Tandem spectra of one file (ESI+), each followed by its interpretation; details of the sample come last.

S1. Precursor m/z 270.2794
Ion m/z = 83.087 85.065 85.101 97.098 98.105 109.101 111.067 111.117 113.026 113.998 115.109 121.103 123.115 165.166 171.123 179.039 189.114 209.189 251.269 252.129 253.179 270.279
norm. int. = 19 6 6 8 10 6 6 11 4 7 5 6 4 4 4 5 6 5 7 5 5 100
Main product ions: 111.117 C8H15+, 109.101 C8H13+, 85.101 C6H13+, 85.065 C5H9O+. Tentative composition C17H36NO+. RT 7.7 min.

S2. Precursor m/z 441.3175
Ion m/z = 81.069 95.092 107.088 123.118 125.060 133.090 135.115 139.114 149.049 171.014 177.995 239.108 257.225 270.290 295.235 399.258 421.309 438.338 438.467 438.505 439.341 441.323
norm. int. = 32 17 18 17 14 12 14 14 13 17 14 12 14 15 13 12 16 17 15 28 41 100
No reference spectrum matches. No formula scored well. Losses from the precursor: HF to 421.309. Low-mass fragments fit 125.060 C7H9O2+, 81.069 C6H9+. RT 7.7 min.

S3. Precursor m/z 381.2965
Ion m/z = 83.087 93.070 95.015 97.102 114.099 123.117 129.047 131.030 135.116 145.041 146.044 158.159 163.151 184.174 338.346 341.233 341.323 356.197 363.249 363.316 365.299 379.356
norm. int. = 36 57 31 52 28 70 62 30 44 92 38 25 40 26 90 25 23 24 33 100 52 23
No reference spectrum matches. No formula scored well. Low-mass fragments fit 135.116 C10H15+, 123.117 C9H15+, 93.070 C7H9+. RT 7.7 min.

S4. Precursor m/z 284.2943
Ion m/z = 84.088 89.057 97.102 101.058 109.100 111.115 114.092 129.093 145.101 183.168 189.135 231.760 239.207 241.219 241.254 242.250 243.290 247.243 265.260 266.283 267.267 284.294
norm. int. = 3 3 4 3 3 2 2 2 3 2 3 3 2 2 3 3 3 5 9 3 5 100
Main product ions: 267.267 C18H35O+, 266.283 C18H36N+, 109.100 C8H13+. Ion formula C18H38NO+; adduct and structure open. RT 7.7 min.

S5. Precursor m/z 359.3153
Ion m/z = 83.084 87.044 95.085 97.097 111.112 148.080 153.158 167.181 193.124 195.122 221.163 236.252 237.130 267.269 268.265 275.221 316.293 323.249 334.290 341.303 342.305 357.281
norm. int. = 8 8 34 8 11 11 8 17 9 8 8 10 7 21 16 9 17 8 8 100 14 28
Peaks explained: 341.303 C21H41O3+, 267.269 C18H35O+, 95.085 C7H11+. A weak lead: MG 18:0, C21H42O4, [M+H]+. Confidence 0.57. RT 7.8 min.

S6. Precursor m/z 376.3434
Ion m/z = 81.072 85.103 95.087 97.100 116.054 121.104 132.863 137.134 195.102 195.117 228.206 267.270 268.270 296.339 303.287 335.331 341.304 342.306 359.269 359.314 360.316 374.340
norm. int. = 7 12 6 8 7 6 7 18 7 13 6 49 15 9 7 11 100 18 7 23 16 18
Assigned ions: 359.314 C21H43O4+, 341.304 C21H41O3+. A weak lead: MG 18:0, C21H42O4, [M+NH4]+. RT 7.8 min.

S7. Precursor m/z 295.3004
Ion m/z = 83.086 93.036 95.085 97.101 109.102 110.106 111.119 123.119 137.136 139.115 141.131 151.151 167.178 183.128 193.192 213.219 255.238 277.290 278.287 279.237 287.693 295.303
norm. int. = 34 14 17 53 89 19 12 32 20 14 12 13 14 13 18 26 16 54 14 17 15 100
Fragments: 109.102 C8H13+, 97.101 C7H13+, 83.086 C6H11+. Tentative composition C20H39O+. RT 7.8 min.

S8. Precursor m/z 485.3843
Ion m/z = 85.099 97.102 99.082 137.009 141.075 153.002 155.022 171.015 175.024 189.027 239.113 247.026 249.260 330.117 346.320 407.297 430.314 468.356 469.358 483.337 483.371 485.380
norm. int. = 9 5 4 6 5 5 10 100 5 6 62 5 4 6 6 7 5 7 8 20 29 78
Tentative composition C28H53O6+. This scan alone may not settle the call. Some main peaks are unassigned, so the spectrum may be mixed. RT 7.8 min.

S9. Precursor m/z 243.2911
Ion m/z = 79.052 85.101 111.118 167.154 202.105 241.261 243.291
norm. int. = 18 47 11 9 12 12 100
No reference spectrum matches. No formula scored well. RT 7.9 min.

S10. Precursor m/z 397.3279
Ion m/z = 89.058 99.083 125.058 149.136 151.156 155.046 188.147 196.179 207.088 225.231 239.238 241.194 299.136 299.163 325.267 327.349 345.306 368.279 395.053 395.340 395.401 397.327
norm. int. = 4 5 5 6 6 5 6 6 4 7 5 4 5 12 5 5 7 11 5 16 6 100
Tentative composition C22H46NaO4+. Another ion of the same compound would help confirm this. RT 7.9 min.

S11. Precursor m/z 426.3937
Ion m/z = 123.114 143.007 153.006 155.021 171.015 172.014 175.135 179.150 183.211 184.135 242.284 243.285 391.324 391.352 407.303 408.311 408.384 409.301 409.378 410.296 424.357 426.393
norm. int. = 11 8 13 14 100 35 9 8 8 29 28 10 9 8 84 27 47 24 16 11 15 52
Main product ions: 408.384 C26H50NO2+, 242.284 C16H36N+. Tentative composition C26H52NO3+. Some main peaks are unassigned, so the spectrum may be mixed. RT 7.9 min.

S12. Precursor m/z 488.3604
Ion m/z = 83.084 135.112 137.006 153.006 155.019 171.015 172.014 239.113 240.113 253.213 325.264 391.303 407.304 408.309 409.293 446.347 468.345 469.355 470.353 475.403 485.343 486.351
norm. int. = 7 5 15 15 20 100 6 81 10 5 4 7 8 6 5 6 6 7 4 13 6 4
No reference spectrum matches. No formula scored well. Low-mass fragments fit 135.112 C5H15N2O2+, 83.084 C6H11+. RT 7.9 min.

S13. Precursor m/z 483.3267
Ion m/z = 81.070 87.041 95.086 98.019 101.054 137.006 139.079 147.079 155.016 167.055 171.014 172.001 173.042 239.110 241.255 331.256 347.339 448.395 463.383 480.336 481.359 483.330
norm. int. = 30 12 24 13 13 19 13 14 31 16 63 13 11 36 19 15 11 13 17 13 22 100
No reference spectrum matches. No formula scored well. Low-mass fragments fit 95.086 C7H11+, 81.070 C6H9+. RT 7.9 min.

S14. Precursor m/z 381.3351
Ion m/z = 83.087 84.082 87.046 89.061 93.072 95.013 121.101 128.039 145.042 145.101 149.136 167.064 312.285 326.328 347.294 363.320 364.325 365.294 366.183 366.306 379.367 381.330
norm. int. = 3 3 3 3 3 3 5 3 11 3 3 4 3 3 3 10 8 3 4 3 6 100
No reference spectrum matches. No formula scored well. Low-mass fragments fit 145.101 C11H13+, 121.101 C9H13+, 95.013 C5H3O2+. RT 7.9 min.

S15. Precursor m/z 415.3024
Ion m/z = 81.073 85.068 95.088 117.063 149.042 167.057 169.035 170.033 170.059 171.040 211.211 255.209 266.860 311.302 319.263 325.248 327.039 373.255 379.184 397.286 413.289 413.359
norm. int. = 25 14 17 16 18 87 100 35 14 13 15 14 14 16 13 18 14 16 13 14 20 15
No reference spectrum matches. No formula scored well. Losses from the precursor: C3H6 to 373.255. RT 8.0 min.

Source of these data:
Acquired on: maXis
Study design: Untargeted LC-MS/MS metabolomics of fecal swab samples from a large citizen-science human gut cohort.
Sample: run type: blank
Dataset: AmericanGut3K dataset
